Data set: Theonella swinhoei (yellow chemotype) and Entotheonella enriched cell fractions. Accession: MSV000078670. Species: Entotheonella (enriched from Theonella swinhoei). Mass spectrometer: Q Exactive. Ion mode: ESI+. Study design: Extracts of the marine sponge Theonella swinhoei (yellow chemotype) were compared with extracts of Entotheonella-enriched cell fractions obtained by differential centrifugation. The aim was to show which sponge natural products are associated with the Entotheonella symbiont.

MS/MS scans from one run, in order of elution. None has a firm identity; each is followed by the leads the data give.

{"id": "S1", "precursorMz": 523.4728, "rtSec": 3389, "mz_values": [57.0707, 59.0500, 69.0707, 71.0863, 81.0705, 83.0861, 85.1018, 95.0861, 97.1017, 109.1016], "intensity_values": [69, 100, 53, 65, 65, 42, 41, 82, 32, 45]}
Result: Low-mass fragments fit 109.1016 C8H13+, 97.1017 C7H13+, 95.0861 C7H11+, 85.1018 C6H13+, 83.0861 C6H11+, 81.0705 C6H9+, 71.0863 C5H11+, 69.0707 C5H9+, 59.0500 C3H7O+.

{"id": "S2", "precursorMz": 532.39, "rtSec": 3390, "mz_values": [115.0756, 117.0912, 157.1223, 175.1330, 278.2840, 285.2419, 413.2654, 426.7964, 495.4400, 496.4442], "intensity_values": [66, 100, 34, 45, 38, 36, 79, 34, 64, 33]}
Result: Low-mass fragments fit 117.0912 C6H13O2+, 115.0756 C6H11O2+.

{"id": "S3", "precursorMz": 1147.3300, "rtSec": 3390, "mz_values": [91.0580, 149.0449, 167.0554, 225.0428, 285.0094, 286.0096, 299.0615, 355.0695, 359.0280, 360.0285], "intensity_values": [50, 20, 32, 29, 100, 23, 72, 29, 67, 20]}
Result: Likely siloxane background ion.

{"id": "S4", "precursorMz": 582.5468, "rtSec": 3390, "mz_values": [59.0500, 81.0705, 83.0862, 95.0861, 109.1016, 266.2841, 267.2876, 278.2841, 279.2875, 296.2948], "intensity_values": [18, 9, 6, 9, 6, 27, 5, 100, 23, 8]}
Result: Low-mass fragments fit 109.1016 C8H13+, 95.0861 C7H11+, 83.0862 C6H11+, 81.0705 C6H9+, 59.0500 C3H7O+.

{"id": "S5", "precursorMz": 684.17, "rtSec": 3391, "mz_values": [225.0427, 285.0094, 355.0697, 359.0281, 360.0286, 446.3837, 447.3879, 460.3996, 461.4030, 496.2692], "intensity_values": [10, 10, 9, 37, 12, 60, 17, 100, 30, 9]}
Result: Likely siloxane background ion. A better scan would help confirm this.

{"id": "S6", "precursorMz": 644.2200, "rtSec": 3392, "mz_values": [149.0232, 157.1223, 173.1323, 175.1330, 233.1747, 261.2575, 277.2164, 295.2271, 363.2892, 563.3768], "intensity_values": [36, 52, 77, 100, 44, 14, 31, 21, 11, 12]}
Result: Unassigned.

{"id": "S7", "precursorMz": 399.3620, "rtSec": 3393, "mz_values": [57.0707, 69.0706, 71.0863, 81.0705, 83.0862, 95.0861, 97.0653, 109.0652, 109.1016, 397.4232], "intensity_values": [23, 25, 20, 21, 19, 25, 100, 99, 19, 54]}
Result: Low-mass fragments fit 109.1016 C8H13+, 109.0652 C7H9O+, 97.0653 C6H9O+, 95.0861 C7H11+, 83.0862 C6H11+, 81.0705 C6H9+, 71.0863 C5H11+, 69.0706 C5H9+.

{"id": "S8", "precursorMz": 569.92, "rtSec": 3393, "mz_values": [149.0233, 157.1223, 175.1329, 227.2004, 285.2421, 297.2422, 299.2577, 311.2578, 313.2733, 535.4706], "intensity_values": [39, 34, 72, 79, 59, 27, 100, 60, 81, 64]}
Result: No confident match or formula.

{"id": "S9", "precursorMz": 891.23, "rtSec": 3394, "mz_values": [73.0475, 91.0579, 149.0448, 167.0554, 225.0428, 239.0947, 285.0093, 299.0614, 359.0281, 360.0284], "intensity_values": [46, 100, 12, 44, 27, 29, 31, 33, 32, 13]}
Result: Likely siloxane background ion.

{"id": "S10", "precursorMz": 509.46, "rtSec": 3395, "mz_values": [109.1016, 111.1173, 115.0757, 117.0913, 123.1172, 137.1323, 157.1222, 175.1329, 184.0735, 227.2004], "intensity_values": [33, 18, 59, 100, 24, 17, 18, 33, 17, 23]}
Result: Low-mass fragments fit 123.1172 C9H15+, 117.0913 C6H13O2+, 115.0757 C6H11O2+, 111.1173 C8H15+, 109.1016 C8H13+.

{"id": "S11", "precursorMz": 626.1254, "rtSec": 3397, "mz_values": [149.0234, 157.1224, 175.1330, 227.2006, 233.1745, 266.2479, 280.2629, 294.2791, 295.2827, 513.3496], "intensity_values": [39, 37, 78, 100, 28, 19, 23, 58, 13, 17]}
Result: Unknown.

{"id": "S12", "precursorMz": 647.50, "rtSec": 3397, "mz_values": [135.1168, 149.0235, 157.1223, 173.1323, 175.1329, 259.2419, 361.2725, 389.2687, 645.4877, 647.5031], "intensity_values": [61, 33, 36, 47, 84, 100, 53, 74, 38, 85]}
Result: Low-mass fragments fit 135.1168 C10H15+.

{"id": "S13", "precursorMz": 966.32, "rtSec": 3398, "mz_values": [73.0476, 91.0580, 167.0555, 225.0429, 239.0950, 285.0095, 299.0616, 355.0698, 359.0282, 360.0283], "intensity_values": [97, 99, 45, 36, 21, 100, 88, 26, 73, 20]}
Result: Likely siloxane background ion.

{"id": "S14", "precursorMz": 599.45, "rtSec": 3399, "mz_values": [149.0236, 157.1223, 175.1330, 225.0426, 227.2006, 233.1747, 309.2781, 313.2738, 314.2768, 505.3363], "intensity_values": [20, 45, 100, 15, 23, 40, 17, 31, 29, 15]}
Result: Unassigned.

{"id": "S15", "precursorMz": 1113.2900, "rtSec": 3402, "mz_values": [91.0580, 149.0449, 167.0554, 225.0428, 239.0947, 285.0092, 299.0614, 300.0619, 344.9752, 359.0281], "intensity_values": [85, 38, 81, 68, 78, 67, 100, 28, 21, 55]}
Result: Likely siloxane background ion.

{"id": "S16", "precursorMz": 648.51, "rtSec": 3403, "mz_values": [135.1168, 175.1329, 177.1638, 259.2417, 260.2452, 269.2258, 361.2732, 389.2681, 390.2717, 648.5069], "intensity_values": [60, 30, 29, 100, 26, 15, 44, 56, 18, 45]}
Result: Low-mass fragments fit 135.1168 C10H15+.

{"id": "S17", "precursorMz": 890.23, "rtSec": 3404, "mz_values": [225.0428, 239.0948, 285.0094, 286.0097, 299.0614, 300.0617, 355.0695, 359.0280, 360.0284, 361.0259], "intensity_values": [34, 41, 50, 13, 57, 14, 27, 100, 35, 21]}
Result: Likely siloxane background ion.

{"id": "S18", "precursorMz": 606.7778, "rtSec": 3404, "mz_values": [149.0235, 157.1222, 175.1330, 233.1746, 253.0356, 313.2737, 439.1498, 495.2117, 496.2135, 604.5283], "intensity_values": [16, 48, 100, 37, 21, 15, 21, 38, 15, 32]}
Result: Unknown.

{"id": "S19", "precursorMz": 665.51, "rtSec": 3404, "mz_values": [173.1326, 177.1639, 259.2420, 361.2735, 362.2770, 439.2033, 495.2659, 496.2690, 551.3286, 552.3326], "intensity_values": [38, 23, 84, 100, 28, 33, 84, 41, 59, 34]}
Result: Low-mass fragments fit 173.1326 C13H17+.

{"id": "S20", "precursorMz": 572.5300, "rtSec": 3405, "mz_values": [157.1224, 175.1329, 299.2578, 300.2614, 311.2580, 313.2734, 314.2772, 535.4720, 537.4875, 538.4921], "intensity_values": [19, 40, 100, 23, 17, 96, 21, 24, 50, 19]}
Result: No annotation.

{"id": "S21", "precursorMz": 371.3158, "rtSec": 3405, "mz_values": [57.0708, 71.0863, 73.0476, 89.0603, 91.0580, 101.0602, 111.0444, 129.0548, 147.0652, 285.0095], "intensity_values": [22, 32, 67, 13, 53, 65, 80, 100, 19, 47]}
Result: Low-mass fragments fit 129.0548 C6H9O3+, 111.0444 C6H7O2+, 101.0602 C5H9O2+, 89.0603 C4H9O2+, 71.0863 C5H11+.

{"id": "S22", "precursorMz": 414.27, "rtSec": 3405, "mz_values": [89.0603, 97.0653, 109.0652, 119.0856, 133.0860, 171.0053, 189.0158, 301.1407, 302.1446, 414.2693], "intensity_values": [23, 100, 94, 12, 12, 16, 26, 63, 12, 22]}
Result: Low-mass fragments fit 119.0856 C9H11+, 109.0652 C7H9O+, 97.0653 C6H9O+, 89.0603 C4H9O2+.

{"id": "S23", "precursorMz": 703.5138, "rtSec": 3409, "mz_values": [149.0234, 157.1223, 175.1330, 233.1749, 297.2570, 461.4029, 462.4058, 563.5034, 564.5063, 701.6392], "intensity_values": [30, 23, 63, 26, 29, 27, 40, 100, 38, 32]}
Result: No confident match or formula.

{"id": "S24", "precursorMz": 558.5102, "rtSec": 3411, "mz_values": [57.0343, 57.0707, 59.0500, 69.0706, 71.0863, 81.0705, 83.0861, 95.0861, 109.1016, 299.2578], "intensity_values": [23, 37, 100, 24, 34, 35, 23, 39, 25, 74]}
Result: Low-mass fragments fit 109.1016 C8H13+, 95.0861 C7H11+, 83.0861 C6H11+, 81.0705 C6H9+, 71.0863 C5H11+, 69.0706 C5H9+, 59.0500 C3H7O+, 57.0707 C4H9+, 57.0343 C3H5O+.

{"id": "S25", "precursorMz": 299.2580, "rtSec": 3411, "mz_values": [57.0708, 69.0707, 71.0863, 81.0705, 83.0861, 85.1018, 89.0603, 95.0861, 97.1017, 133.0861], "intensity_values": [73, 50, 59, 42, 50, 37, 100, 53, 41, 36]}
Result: Low-mass fragments fit 97.1017 C7H13+, 95.0861 C7H11+, 89.0603 C4H9O2+, 85.1018 C6H13+, 83.0861 C6H11+, 81.0705 C6H9+, 71.0863 C5H11+, 69.0707 C5H9+.

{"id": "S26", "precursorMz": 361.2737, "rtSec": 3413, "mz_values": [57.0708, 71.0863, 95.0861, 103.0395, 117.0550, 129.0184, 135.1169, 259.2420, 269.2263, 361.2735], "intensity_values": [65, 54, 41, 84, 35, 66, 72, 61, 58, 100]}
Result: Low-mass fragments fit 135.1169 C10H15+, 117.0550 C5H9O3+, 103.0395 C4H7O3+, 95.0861 C7H11+, 71.0863 C5H11+.

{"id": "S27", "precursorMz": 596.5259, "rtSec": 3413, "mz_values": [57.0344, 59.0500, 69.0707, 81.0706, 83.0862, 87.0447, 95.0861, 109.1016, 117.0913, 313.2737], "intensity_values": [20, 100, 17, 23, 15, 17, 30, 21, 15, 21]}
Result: Low-mass fragments fit 117.0913 C6H13O2+, 109.1016 C8H13+, 95.0861 C7H11+, 87.0447 C4H7O2+, 83.0862 C6H11+, 81.0706 C6H9+, 69.0707 C5H9+, 59.0500 C3H7O+.

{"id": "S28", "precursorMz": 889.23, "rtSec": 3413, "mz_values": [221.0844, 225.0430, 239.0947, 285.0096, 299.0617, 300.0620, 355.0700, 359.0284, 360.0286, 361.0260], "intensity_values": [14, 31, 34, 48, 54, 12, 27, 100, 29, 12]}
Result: Likely siloxane background ion.

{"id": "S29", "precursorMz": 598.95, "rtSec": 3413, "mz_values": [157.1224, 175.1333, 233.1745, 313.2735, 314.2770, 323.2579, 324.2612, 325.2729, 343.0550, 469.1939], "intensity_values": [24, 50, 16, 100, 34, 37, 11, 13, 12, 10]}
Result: Not annotated.

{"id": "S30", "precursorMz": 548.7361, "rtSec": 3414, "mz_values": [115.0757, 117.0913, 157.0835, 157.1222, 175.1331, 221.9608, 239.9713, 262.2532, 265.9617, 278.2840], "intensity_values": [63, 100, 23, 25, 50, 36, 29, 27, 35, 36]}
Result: Low-mass fragments fit 117.0913 C6H13O2+, 115.0757 C6H11O2+.

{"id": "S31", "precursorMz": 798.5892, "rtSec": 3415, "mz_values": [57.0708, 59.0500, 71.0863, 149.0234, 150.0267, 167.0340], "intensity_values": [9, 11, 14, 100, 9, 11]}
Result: Low-mass fragments fit 71.0863 C5H11+, 59.0500 C3H7O+.

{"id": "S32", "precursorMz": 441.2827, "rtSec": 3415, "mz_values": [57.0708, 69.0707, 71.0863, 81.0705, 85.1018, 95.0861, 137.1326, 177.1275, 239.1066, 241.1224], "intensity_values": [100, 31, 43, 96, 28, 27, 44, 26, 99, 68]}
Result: Low-mass fragments fit 137.1326 C10H17+, 95.0861 C7H11+, 85.1018 C6H13+, 81.0705 C6H9+, 71.0863 C5H11+, 69.0707 C5H9+.

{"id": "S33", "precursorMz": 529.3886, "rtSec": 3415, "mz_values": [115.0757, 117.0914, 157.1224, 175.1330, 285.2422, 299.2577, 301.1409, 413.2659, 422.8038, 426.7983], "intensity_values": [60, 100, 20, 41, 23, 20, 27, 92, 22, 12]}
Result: Low-mass fragments fit 117.0914 C6H13O2+, 115.0757 C6H11O2+.

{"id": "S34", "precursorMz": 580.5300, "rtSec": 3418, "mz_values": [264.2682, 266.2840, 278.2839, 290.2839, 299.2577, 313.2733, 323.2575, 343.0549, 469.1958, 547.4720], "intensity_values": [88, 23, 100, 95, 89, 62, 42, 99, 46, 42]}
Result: Not annotated.
